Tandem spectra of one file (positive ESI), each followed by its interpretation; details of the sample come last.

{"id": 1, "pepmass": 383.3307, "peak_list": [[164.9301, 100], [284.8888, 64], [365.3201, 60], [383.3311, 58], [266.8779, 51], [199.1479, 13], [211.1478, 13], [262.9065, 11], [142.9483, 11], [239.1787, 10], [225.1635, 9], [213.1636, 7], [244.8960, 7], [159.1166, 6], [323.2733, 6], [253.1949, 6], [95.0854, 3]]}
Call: Ion formula probably C27H43O+. This ion alone may not settle the call. Much of the strong signal is not assigned to this ion.

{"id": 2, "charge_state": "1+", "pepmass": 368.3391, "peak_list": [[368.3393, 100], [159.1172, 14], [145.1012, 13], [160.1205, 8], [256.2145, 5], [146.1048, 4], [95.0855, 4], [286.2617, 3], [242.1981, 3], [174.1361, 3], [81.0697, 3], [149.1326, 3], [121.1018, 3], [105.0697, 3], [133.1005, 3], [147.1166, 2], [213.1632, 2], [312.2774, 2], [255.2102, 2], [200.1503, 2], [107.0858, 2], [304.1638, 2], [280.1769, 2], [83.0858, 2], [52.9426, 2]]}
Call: Mass differences fit C4H8 to 312.2774. Fragments with one fitting formula: 159.1172 C12H15+, 149.1326 C11H17+, 145.1012 C11H13+, 95.0855 C7H11+, 81.0697 C6H9+.

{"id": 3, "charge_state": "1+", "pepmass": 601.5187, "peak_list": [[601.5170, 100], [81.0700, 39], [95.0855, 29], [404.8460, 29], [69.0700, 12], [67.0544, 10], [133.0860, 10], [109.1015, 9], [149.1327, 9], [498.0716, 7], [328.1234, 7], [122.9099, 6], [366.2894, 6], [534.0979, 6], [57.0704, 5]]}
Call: Fragments with one fitting formula: 133.0860 C6H13O3+, 95.0855 C7H11+, 81.0700 C6H9+, 69.0700 C5H9+, 67.0544 C5H7+. Possible markers: 133.0860 (polyethylene glycol unit).

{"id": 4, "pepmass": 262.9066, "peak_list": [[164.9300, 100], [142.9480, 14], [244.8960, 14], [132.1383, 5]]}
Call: Likely inorganic or metal-containing ion.

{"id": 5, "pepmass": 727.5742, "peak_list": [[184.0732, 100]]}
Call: Likely formula C41H79N2O6P ([M+H]+, ion C41H80N2O6P+). Likely class: Sphingolipids.

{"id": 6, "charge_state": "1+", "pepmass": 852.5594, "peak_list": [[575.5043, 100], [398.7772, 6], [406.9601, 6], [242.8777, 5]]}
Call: Likely formula C43H79O13P ([M+NH4]+, ion C43H83NO13P+).

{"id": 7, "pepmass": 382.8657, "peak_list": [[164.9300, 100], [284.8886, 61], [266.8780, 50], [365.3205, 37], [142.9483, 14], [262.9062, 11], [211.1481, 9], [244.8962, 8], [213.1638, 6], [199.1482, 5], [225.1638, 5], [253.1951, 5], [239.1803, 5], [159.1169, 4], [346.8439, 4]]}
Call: Likely inorganic or metal-containing ion.

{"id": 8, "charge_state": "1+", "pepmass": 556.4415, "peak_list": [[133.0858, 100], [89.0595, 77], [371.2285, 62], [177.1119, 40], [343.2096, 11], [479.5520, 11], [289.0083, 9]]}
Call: Fragments: 371.2285 C16H35O9+, 133.0858 C6H13O3+, 89.0595 C4H9O2+. [M+NH4]+ of C28H58O9; probably Octaethylene glycol monododecyl ether, CCCCCCCCCCCCOCCOCCOCCOCCOCCOCCOCCOCCO or a near isomer. Likely class: Organooxygen compounds.
Structure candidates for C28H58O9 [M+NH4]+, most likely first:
  Octaethylene glycol monododecyl ether, CCCCCCCCCCCCOCCOCCOCCOCCOCCOCCOCCOCCO, p=0.75
  none of these, p=0.25

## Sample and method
Organism: Homo sapiens
Instrument: Thermo Q Exactive Orbitrap
Study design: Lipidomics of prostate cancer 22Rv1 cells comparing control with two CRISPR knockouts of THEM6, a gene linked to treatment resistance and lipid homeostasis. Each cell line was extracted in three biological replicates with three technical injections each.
Sample metadata: genotype: THEM6 knockout 2 (CRISPR); strain: 22Rv1; material: prostate cancer cells; extract: butanol-methanol 1:1; condition: 22rv1_T6_KO2
Title: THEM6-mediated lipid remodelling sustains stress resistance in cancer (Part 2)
